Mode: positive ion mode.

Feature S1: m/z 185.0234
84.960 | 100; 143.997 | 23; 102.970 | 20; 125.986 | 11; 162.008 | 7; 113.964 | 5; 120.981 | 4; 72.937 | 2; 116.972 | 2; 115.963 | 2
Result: Probably not a sample metabolite as such: calcium adduct ion, CaC5H9N2O3+. tR 9.5 min.

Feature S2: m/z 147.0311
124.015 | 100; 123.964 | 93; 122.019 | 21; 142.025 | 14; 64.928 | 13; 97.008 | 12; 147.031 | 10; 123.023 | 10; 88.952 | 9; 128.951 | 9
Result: No annotation. tR 10.0 min.

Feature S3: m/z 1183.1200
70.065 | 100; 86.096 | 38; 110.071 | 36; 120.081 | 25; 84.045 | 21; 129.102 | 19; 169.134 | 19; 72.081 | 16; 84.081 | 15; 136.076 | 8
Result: Small ions: 169.134 C9H17N2O+, 129.102 C6H13N2O+, 120.081 C8H10N+, 110.071 C5H8N3+, 86.096 C5H12N+, 84.081 C5H10N+, 84.045 C4H6NO+, 72.081 C4H10N+, 70.065 C4H8N+. Often a marker: 120.081 (phenylalanine immonium), 110.071 (histidine immonium), 86.096 (leucine or isoleucine immonium); isomers are possible. tR 10.2 min.

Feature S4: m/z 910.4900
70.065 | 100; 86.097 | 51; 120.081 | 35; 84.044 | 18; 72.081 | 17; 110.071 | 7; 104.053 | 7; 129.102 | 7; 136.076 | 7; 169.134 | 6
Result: Small ions: 169.134 C9H17N2O+, 136.076 C8H10NO+, 129.102 C6H13N2O+, 120.081 C8H10N+, 86.097 C5H12N+, 84.044 C4H6NO+, 72.081 C4H10N+, 70.065 C4H8N+. Often a marker: 120.081 (phenylalanine immonium), 86.097 (leucine or isoleucine immonium), 84.044 (glutamate or glutamine fragment); isomers are possible. tR 10.3 min.

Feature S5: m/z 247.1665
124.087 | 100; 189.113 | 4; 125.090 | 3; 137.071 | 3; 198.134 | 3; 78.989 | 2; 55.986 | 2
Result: [2M+H]+ of C6H9N3; best candidate, uncertain: 2-amino-4,6-dimethylpyrimidine, Cc1cc(C)nc(N)n1. This ion alone may not settle the call. tR 10.6 min.
Peaks: 124.087 C6H10N3+

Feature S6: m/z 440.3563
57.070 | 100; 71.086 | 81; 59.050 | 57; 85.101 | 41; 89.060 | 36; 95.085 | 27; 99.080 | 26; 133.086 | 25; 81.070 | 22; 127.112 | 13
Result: Ion C22H50NO7+, likely [M+NH4]+ of C22H46O7; structure open. A better scan would help confirm this. tR 10.6 min.
Peaks: 57.070 C4H9+ | 59.050 C3H7O+ | 71.086 C5H11+ | 81.070 C6H9+ | 85.101 C6H13+ | 89.060 C4H9O2+ | 95.085 C7H11+ | 99.080 C6H11O+ | 127.112 C8H15O+ | 133.086 C6H13O3+
Candidates for C22H46O7 [M+NH4]+, with the chance of each: CCCCOCC(C)OCC(C)OCC(C)OCC(C)OCC(C)OCC(C)O 24% | CCCCOC(C)COC(C)COC(C)COC(C)COC(C)COC(C)CO 5% | none of these 71%

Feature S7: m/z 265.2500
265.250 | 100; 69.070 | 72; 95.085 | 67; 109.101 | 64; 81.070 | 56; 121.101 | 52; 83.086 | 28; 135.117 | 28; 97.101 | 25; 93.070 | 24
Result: No annotation. tR 10.7 min.

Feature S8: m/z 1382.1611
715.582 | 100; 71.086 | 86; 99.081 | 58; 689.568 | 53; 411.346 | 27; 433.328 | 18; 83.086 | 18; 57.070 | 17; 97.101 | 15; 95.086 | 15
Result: Small ions: 99.081 C6H11O+, 97.101 C7H13+, 95.086 C7H11+, 83.086 C6H11+, 71.086 C5H11+, 57.070 C4H9+. tR 10.7 min.

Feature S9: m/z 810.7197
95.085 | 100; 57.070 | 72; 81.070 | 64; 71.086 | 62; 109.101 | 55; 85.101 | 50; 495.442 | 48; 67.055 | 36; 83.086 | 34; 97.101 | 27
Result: Tentative composition C49H96NO7+. tR 10.8 min.
Peaks: 57.070 C4H9+ | 67.055 C5H7+ | 71.086 C5H11+ | 81.070 C6H9+ | 83.086 C6H11+ | 85.101 C6H13+ | 95.085 C7H11+ | 97.101 C7H13+ | 109.101 C8H13+ | 495.442 C31H59O4+

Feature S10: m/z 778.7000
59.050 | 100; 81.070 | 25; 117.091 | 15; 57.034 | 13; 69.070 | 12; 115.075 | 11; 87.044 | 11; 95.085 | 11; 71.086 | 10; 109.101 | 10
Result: Small ions: 117.091 C6H13O2+, 115.075 C6H11O2+, 109.101 C8H13+, 95.085 C7H11+, 87.044 C4H7O2+, 81.070 C6H9+, 71.086 C5H11+, 69.070 C5H9+, 59.050 C3H7O+, 57.034 C3H5O+. tR 10.9 min.

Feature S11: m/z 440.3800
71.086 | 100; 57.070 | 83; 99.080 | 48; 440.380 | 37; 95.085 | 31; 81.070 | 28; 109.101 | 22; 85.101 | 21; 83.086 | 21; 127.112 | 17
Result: Small ions: 127.112 C8H15O+, 109.101 C8H13+, 99.080 C6H11O+, 95.085 C7H11+, 85.101 C6H13+, 83.086 C6H11+, 81.070 C6H9+, 71.086 C5H11+, 57.070 C4H9+. tR 10.9 min.

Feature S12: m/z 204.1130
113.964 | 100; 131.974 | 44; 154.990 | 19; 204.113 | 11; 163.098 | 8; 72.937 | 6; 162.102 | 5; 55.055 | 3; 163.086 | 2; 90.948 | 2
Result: Tentative composition C11H14N3O+. The call may need more than this one scan. Some main peaks are unassigned, so the spectrum may be mixed. tR 10.9 min.

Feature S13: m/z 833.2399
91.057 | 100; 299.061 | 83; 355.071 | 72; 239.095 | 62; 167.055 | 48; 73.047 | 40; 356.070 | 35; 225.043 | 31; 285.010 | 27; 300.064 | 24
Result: Likely siloxane background ion. tR 11.1 min.

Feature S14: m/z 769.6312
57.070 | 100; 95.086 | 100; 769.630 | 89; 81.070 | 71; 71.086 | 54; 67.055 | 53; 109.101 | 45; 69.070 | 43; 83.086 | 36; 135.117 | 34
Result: Ion C47H86NaO6+, likely [M+Na]+ of C47H86O6; structure open. Class: Glycerolipids. tR 11.2 min.
Peaks: 57.070 C4H9+ | 67.055 C5H7+ | 69.070 C5H9+ | 71.086 C5H11+ | 81.070 C6H9+ | 83.086 C6H11+ | 95.086 C7H11+ | 109.101 C8H13+ | 135.117 C10H15+ | 769.630 C47H86NaO6+ precursor

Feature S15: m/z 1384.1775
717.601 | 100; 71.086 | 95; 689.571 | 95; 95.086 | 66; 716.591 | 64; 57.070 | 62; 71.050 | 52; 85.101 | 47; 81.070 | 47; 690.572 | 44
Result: Ion formula C84H160NaO12+; adduct and structure open. Class: Glycerolipids. This ion alone may not settle the call. tR 11.2 min.
Peaks: 57.070 C4H9+ | 71.050 C4H7O+ | 71.086 C5H11+ | 81.070 C6H9+ | 85.101 C6H13+ | 95.086 C7H11+

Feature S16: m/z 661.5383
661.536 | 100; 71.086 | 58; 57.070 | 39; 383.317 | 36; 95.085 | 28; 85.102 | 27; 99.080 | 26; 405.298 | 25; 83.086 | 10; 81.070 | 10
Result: Ion C39H74NaO6+, likely [M+Na]+ of C39H74O6; structure open. Class: Glycerolipids. tR 11.6 min.
Peaks: 57.070 C4H9+ | 71.086 C5H11+ | 81.070 C6H9+ | 83.086 C6H11+ | 85.102 C6H13+ | 95.085 C7H11+ | 99.080 C6H11O+ | 383.317 C23H43O4+ | 405.298 C23H42NaO4+ | 661.536 C39H74NaO6+ precursor

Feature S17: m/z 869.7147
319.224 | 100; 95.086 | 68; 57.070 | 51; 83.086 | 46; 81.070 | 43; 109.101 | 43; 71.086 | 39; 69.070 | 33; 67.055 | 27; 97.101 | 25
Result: Tentative composition C53H98NaO7+. tR 11.8 min.
Peaks: 57.070 C4H9+ | 67.055 C5H7+ | 69.070 C5H9+ | 71.086 C5H11+ | 81.070 C6H9+ | 83.086 C6H11+ | 95.086 C7H11+ | 97.101 C7H13+ | 109.101 C8H13+ | 319.224 C18H32NaO3+

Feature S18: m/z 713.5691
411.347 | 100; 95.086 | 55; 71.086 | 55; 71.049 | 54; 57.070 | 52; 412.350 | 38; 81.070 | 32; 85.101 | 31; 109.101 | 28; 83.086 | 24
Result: Ion C43H78NaO6+, likely [M+Na]+ of C43H78O6; structure open. Class: Glycerolipids. tR 11.9 min.
Peaks: 57.070 C4H9+ | 71.049 C4H7O+ | 71.086 C5H11+ | 81.070 C6H9+ | 83.086 C6H11+ | 85.101 C6H13+ | 95.086 C7H11+ | 109.101 C8H13+ | 411.347 C25H47O4+

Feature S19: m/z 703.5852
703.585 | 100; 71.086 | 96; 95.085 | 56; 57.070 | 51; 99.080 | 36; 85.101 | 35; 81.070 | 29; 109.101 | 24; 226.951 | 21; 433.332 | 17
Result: Tentative composition C42H80NaO6+. tR 12.1 min.
Peaks: 57.070 C4H9+ | 71.086 C5H11+ | 81.070 C6H9+ | 85.101 C6H13+ | 95.085 C7H11+ | 99.080 C6H11O+ | 109.101 C8H13+ | 703.585 C42H80NaO6+ precursor

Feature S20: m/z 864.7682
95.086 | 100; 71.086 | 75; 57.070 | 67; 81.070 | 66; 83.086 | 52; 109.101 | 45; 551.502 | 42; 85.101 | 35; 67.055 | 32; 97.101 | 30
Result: Ion C53H102NO7+, likely [M+NH4]+ of C53H98O7; structure open. Class: Glycerolipids. tR 12.2 min.
Peaks: 57.070 C4H9+ | 67.055 C5H7+ | 71.086 C5H11+ | 81.070 C6H9+ | 83.086 C6H11+ | 85.101 C6H13+ | 95.086 C7H11+ | 97.101 C7H13+ | 109.101 C8H13+ | 551.502 C35H67O4+

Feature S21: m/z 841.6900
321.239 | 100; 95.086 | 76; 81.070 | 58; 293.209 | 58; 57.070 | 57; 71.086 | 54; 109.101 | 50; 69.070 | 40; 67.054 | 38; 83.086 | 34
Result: Small ions: 109.101 C8H13+, 95.086 C7H11+, 83.086 C6H11+, 81.070 C6H9+, 71.086 C5H11+, 69.070 C5H9+, 67.054 C5H7+, 57.070 C4H9+. tR 12.5 min.

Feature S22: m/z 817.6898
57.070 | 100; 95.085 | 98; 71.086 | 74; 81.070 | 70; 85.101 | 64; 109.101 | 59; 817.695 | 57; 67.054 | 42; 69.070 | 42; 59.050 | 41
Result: Small ions: 109.101 C8H13+, 95.085 C7H11+, 85.101 C6H13+, 81.070 C6H9+, 71.086 C5H11+, 69.070 C5H9+, 67.054 C5H7+, 59.050 C3H7O+, 57.070 C4H9+. tR 12.8 min.

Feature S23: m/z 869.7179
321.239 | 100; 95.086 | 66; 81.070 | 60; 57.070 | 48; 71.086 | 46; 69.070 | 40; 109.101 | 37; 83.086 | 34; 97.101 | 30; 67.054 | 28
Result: Ion C53H98NaO7+, likely [M+Na]+ of C53H98O7; structure open. Class: Glycerolipids. tR 12.9 min.
Peaks: 57.070 C4H9+ | 67.054 C5H7+ | 69.070 C5H9+ | 71.086 C5H11+ | 81.070 C6H9+ | 83.086 C6H11+ | 95.086 C7H11+ | 97.101 C7H13+ | 109.101 C8H13+ | 321.239 C18H34NaO3+

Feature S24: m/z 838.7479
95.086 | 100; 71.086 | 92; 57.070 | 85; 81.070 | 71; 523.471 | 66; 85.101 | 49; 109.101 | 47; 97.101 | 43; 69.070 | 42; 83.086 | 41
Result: Ion C51H100NO7+, likely [M+NH4]+ of C51H96O7; structure open. tR 12.9 min.
Peaks: 57.070 C4H9+ | 69.070 C5H9+ | 71.086 C5H11+ | 81.070 C6H9+ | 83.086 C6H11+ | 85.101 C6H13+ | 95.086 C7H11+ | 97.101 C7H13+ | 109.101 C8H13+ | 523.471 C33H63O4+

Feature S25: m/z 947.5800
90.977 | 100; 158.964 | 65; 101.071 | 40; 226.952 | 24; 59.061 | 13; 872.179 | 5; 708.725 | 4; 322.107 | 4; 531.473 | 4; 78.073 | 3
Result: Small ions: 101.071 C4H9N2O+, 59.061 C2H7N2+. tR 13.0 min.

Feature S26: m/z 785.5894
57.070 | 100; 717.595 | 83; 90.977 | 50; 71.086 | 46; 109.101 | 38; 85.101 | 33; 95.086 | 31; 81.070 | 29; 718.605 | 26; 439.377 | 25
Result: Small ions: 109.101 C8H13+, 95.086 C7H11+, 85.101 C6H13+, 81.070 C6H9+, 71.086 C5H11+, 57.070 C4H9+. tR 13.2 min.

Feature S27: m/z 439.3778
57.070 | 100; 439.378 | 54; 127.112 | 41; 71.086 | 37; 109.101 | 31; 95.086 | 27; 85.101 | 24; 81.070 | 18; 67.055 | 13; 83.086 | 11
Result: Tentative composition C27H51O4+. tR 13.3 min.
Peaks: 57.070 C4H9+ | 67.055 C5H7+ | 71.086 C5H11+ | 81.070 C6H9+ | 83.086 C6H11+ | 85.101 C6H13+ | 95.086 C7H11+ | 109.101 C8H13+ | 127.112 C8H15O+ | 439.378 C27H51O4+ precursor

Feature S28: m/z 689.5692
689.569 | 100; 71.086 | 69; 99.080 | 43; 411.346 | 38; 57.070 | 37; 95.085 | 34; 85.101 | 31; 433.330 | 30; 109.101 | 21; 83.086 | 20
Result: Ion C41H78NaO6+, likely [M+Na]+ of C41H78O6; structure open. Class: Glycerolipids. tR 13.3 min.
Peaks: 57.070 C4H9+ | 71.086 C5H11+ | 83.086 C6H11+ | 85.101 C6H13+ | 95.085 C7H11+ | 99.080 C6H11O+ | 109.101 C8H13+ | 433.330 C25H46NaO4+ | 689.569 C41H78NaO6+ precursor

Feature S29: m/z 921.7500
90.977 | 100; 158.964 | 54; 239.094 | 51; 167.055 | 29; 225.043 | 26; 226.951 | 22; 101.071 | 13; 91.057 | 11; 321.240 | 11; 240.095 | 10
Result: Small ions: 101.071 C4H9N2O+. tR 13.5 min.

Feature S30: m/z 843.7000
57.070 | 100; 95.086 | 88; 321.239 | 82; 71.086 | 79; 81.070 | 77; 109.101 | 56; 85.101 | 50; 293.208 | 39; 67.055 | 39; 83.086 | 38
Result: Tentative composition C51H96NaO7+. tR 13.5 min.
Peaks: 57.070 C4H9+ | 67.055 C5H7+ | 71.086 C5H11+ | 81.070 C6H9+ | 83.086 C6H11+ | 85.101 C6H13+ | 95.086 C7H11+ | 109.101 C8H13+ | 293.208 C16H30NaO3+ | 321.239 C18H34NaO3+

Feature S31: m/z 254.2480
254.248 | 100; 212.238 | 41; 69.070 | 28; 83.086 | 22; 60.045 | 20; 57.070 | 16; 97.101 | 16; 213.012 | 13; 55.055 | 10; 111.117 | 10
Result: Ion C16H32NO+, likely [M+H]+ of C16H31NO; structure open. tR 13.8 min.
Peaks: 55.055 C4H7+ | 57.070 C4H9+ | 60.045 C2H6NO+ | 69.070 C5H9+ | 83.086 C6H11+ | 97.101 C7H13+ | 111.117 C8H15+ | 212.238 C14H30N+ | 254.248 C16H32NO+ precursor

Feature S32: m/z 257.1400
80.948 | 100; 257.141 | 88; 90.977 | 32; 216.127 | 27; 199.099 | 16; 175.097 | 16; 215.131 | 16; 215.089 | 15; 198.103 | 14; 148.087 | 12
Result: No confident match or formula. tR 13.8 min.

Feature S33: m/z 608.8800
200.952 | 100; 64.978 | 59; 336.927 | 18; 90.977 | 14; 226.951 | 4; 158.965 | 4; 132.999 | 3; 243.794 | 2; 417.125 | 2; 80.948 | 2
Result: Likely inorganic or metal-containing ion. tR 13.9 min.

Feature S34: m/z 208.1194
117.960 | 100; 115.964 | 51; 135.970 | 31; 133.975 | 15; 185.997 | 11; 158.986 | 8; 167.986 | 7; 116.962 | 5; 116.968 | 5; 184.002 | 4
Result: Tentative composition C9H14N5O+. This ion alone may not settle the call. Some main peaks are unassigned, so the spectrum may be mixed. tR 13.9 min.

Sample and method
Instrument: Q Exactive
Method: C18 RP-UHPLC positive, Q Exactive
Run type: blank
Title: cheese cultures - Jan 2018
Repository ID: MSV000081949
